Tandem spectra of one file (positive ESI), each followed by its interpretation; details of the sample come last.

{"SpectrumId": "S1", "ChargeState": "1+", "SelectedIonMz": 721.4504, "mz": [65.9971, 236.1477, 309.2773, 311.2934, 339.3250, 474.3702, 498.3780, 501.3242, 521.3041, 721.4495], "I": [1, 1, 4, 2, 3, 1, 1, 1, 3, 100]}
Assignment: The ion is C38H66NaO11+. This scan alone may not settle the call. RT 11.1 min.
Fragment ions: m/z 309.2773 C20H37O2+ | m/z 311.2934 C20H39O2+ | m/z 339.3250 C22H43O2+ | m/z 474.3702 C30H50O4+• | m/z 501.3242 C23H49O11+ | m/z 521.3041 C27H46NaO8+ | m/z 721.4495 C38H66NaO11+ (precursor)

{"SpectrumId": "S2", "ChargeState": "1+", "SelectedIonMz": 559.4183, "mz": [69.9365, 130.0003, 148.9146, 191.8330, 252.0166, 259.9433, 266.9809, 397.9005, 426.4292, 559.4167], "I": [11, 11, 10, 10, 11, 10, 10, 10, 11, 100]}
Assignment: The ion is C29H60NaO8+. Another ion of the same compound would help confirm this. RT 10.7 min.

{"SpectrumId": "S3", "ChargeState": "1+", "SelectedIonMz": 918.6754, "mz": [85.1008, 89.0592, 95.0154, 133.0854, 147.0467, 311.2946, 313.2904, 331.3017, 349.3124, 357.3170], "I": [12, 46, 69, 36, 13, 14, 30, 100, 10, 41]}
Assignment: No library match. No confident formula. Low-mass fragments fit 133.0854 C6H13O3+, 89.0592 C4H9O2+, 85.1008 C6H13+. Often a marker: 133.0854 (polyethylene glycol unit), 89.0592 (polyethylene glycol unit); isomers are possible. RT 11.4 min.

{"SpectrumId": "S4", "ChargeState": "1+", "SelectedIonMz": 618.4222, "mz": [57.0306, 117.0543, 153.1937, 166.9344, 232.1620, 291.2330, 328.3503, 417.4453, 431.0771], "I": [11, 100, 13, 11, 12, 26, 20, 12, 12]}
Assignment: Ion formula probably C32H60NO10+. RT 10.3 min.
Chance of each structure for C32H56O10 [M+NH4]+: CCCCCCCCCc1ccc(OCCOCCOCCOCCOCCOCCOCCOCCC(=O)O)cc1 (13%) | something else (87%)
Fragment ions: m/z 117.0543 C5H9O3+

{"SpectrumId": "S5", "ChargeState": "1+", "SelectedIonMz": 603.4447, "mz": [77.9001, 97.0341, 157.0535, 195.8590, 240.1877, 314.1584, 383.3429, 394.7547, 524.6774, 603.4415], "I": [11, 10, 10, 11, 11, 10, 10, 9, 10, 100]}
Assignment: The ion is C31H64NaO9+. Another ion of the same compound would help confirm this. RT 10.7 min.

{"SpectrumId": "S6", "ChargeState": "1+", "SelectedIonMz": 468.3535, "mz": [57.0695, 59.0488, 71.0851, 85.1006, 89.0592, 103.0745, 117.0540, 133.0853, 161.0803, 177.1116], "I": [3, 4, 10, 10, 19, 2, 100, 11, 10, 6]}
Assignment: [M+NH4]+ of C23H46O8; probably CCCCCCCCCCOCCOCCOCCOCCOCCOCC(=O)OC or a near isomer. Class: Carboxylic acids and derivatives. RT 10.0 min.
Chance of each structure for C23H46O8 [M+NH4]+: CCCCCCCCCCOCCOCCOCCOCCOCCOCC(=O)OC (74%) | something else (26%)
Fragment ions: m/z 71.0851 C5H11+ | m/z 85.1006 C6H13+ | m/z 89.0592 C4H9O2+ | m/z 117.0540 C5H9O3+ | m/z 133.0853 C6H13O3+ | m/z 161.0803 C7H13O4+ | m/z 177.1116 C8H17O4+

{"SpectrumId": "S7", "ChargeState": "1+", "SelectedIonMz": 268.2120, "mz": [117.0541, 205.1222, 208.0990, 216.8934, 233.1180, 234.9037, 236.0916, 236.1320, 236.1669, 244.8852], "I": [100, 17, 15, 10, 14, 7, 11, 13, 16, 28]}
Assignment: Ion formula probably C12H30NO5+. Another ion of the same compound would help confirm this. RT 14.8 min.

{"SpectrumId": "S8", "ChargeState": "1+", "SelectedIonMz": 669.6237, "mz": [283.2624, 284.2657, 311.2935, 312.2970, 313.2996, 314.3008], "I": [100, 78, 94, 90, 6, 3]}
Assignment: The ion is C41H82NO5+. What was isolated is the M+1 isotope of that ion. RT 12.9 min.

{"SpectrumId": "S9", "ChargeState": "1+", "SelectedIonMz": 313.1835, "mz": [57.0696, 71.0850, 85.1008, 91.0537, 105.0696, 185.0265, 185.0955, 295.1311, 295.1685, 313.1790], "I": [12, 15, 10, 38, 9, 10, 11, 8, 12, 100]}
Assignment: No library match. Tentative formulas, best first: C17H29O3S+ (score 0.62, explains 71%). If C17H29O3S+: fragment formulas: 185.0265 C8H9O3S+, 105.0696 C8H9+, 91.0537 C7H7+, 85.1008 C6H13+, 71.0850 C5H11+, 57.0696 C4H9+. RT 15.5 min.

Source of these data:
Source given for the study: environmental samples
Instrument: LTQ Orbitrap Elite
Material: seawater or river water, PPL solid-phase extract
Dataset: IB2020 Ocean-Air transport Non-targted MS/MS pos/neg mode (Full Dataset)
